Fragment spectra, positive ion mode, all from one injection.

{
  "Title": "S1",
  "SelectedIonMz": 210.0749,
  "data": [[59.051, 100, "C3H7O+"], [85.030, 83, "C4H5O2+"], [80.053, 38], [121.000, 18], [60.081, 14], [69.073, 14], [57.034, 11, "C3H5O+"], [148.077, 11, "C9H10NO+ (loss of CH2O3)"], [189.058, 11], [41.043, 7], [43.057, 7], [55.057, 7], [67.058, 7], [84.084, 7], [97.067, 7], [104.967, 7], [45.031, 4], [58.067, 4], [71.017, 4], [81.047, 4], [86.061, 4], [95.065, 4], [102.951, 4], [106.068, 4], [107.075, 4], [129.081, 4], [132.045, 4], [146.097, 4]]
}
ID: Ion formula probably C10H12NO4+. RT 364 s.

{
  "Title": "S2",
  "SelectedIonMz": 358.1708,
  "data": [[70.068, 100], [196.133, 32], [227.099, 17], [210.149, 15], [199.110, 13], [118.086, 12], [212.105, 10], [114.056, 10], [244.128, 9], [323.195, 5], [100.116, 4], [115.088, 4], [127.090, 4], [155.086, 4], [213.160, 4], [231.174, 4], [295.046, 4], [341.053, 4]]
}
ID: Low-mass fragments fit 118.086 C5H12NO2+, 114.056 C5H8NO2+. RT 360 s.

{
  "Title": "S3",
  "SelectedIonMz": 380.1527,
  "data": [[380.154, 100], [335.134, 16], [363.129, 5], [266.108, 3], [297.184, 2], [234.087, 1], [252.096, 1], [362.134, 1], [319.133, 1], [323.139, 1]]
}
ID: Formula candidates: C19H27ClN3OS+ (93% of fragment height). Mass differences fit NH3 to 363.129, CH3NO to 335.134. RT 360 s.

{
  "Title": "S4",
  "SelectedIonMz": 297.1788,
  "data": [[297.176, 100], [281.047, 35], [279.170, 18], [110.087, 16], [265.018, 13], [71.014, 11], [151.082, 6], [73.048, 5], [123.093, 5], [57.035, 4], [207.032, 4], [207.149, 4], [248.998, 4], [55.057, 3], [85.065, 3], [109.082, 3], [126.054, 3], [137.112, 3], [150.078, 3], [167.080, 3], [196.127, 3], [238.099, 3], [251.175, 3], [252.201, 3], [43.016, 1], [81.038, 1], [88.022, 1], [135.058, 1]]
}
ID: Mass differences fit H2O to 279.170. Low-mass fragments fit 123.093 C7H11N2+, 71.014 C3H3O2+, 57.035 C3H5O+. RT 360 s.

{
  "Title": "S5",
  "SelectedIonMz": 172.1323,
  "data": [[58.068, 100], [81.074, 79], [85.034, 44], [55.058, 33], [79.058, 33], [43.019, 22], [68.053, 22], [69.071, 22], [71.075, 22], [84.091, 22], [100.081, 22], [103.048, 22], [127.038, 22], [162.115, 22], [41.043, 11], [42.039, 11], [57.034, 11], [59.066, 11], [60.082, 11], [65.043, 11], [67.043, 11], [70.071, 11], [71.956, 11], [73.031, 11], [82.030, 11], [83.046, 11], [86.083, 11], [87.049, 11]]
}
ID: Low-mass fragments fit 60.082 C3H10N+, 57.034 C3H5O+. RT 364 s.

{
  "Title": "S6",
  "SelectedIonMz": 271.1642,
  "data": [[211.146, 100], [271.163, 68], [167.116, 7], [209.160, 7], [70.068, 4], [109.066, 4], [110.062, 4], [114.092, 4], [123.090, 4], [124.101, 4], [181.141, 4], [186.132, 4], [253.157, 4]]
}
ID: Formula candidates: C13H23N2O4+ (48% of fragment height). If right, neutral C13H22N2O4, [M+H]+. Assuming C13H23N2O4+: fragments: 253.157 C13H21N2O3+, 211.146 C11H19N2O2+, 114.092 C6H12NO+, 110.062 C6H8NO+, 109.066 C7H9O+. Mass differences fit C2H4O2 to 211.146. RT 360 s.

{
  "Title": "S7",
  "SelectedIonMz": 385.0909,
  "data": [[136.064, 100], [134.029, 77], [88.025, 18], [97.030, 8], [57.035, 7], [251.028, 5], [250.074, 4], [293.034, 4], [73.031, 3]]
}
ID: Formula candidates: C18H17ClF3N2O2+ (83% of fragment height). Low-mass fragments fit 57.035 C3H5O+. RT 362 s.

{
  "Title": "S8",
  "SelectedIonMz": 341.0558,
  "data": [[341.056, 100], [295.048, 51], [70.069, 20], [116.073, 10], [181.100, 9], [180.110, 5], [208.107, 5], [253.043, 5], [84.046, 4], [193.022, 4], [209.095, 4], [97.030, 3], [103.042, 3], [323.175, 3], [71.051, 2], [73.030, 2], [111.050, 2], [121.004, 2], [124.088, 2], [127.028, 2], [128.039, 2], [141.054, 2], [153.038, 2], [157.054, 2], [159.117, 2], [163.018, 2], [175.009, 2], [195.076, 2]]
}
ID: Low-mass fragments fit 116.073 C5H10NO2+, 84.046 C4H6NO+. RT 360 s.

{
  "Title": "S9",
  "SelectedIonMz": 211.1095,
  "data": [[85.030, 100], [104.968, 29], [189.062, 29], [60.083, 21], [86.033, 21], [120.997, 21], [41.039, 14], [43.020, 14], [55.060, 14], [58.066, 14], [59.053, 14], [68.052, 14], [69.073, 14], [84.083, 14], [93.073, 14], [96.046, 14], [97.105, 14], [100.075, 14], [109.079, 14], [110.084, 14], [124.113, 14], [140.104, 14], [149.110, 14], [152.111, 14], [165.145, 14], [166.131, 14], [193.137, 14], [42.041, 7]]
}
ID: Low-mass fragments fit 124.113 C8H14N+, 85.030 C4H5O2+, 84.083 C5H10N+, 58.066 C3H8N+, 41.039 C3H5+. RT 364 s.

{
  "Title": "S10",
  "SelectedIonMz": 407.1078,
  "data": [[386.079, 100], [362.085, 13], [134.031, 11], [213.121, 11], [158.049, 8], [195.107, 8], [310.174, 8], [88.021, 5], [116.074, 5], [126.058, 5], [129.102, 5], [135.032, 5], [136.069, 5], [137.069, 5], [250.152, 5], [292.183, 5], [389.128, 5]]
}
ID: Ion formula C14H20N6NaO5S+; adduct and structure open. Another ion of the same compound would help confirm this. RT 361 s.

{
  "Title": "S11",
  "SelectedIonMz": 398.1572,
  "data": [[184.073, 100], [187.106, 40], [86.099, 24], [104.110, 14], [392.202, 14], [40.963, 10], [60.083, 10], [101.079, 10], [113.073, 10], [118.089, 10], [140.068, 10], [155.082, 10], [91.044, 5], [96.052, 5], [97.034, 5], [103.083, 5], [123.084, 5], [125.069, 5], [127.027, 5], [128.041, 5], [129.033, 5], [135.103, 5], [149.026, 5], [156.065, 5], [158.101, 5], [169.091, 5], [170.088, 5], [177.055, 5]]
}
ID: Formula candidates: C14H28N3O8S+ (56% of fragment height). Low-mass fragments fit 86.099 C5H12N+. RT 364 s.

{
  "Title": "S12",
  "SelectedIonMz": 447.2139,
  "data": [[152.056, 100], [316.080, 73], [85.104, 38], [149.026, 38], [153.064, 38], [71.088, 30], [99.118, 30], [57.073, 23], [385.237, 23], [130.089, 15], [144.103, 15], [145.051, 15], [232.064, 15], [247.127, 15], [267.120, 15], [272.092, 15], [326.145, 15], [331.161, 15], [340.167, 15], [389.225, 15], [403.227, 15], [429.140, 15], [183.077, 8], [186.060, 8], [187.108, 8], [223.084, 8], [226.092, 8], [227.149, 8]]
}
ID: Mass differences fit CO2 to 403.227. Low-mass fragments fit 99.118 C7H15+. RT 360 s.

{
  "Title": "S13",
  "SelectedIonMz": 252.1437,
  "data": [[104.109, 100, "C5H14NO+"], [132.103, 10, "C6H14NO2+"], [60.082, 5, "C3H10N+"], [252.145, 4, "C10H22NO6+ (precursor)"], [73.031, 4]]
}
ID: Ion C10H22NO6+, likely [M]+ of C10H22NO6; structure open. RT 363 s.
Candidates for C10H22NO6 [M]+, with the chance of each: 20% C[N+](C)(C)CCOC(=O)C(O)C(O)C(O)CO (in silico); 80% none of these

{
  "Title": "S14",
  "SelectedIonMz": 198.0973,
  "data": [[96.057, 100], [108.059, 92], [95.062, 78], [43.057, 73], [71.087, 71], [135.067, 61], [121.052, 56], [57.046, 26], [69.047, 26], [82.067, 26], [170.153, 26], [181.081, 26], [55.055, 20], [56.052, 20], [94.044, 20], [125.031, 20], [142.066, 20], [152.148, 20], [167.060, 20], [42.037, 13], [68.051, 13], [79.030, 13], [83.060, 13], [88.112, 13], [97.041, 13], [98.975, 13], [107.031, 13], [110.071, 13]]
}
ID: Formula candidates: C7H12N5O2+ (55% of fragment height). If right, neutral C7H11N5O2, [M+H]+. Assuming C7H12N5O2+: assigned ions: 135.067 C6H7N4+, 121.052 C5H5N4+, 110.071 C5H8N3+, 97.041 C4H5N2O+, 96.057 C4H6N3+, 95.062 C5H7N2+, 83.060 C4H7N2+, 82.067 C5H8N+, 79.030 C4H3N2+, 68.051 C4H6N+, 57.046 C2H5N2+, 55.055 C4H7+. RT 361 s.

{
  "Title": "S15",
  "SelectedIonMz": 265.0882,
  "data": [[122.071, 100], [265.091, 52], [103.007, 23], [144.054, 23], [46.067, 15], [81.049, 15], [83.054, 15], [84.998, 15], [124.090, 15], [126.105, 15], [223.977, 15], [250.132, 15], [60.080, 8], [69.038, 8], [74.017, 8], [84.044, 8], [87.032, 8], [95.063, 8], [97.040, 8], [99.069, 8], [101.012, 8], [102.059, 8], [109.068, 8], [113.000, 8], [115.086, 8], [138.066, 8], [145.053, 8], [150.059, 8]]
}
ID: Low-mass fragments fit 115.086 C5H11N2O+, 60.080 C3H10N+, 46.067 C2H8N+. RT 361 s.

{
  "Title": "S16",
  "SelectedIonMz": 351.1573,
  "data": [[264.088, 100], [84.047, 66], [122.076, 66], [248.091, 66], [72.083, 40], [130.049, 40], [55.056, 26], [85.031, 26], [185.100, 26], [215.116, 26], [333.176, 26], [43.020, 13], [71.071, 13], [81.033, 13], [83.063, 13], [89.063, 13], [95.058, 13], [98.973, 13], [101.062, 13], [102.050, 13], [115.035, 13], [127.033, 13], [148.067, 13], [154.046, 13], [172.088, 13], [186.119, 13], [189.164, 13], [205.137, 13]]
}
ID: Low-mass fragments fit 101.062 C5H9O2+, 72.083 C4H10N+. RT 362 s.

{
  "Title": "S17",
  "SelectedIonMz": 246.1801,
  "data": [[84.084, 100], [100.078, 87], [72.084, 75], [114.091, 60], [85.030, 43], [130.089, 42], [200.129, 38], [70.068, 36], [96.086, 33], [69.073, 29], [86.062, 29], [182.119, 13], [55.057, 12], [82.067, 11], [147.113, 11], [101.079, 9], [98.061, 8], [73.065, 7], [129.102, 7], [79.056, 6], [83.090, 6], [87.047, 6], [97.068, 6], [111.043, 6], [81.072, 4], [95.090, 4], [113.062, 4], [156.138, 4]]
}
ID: Low-mass fragments fit 147.113 C6H15N2O2+. RT 359 s.

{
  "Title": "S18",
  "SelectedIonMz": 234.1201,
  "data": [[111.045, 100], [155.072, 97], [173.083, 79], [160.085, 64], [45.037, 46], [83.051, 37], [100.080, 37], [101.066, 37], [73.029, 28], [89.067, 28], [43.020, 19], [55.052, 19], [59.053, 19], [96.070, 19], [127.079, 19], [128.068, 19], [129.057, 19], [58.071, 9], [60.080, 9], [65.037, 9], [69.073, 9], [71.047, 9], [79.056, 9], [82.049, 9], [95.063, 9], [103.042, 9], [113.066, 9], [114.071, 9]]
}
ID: Low-mass fragments fit 73.029 C3H5O2+, 60.080 C3H10N+. RT 361 s.

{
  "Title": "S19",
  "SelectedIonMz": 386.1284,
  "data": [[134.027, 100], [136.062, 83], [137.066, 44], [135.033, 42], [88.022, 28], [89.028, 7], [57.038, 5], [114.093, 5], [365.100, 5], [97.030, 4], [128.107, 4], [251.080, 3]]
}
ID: [M+H]+ of C14H20N6O5S, probably S-adenosylhomocysteine, Nc1ncnc2c1ncn2C1OC(CSCCC(N)C(=O)O)C(O)C1O. Likely class: 5'-deoxyribonucleosides. What was isolated is the M+1 isotope of that ion. RT 361 s.

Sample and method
Species: Haliotis discus hannai
MS platform: ABI Sciex 5600 TripleTOF
Acclimation: 30 °C for 62 days
Treatment: 31 °C acute heat for 3 hours
Material: hepatopancreas
Method: positive ion mode, HILIC
Run details: chromatography: HILIC; Acquity UPLC BEH Amide (100 x 2.1mm, 1.7µm); heat exposure: group H exposure to 31°C for 3hours
Data set: Metabolomics Adaptation of Juvenile Pacific Abalone Haliotis discus hannai to Heat Stress
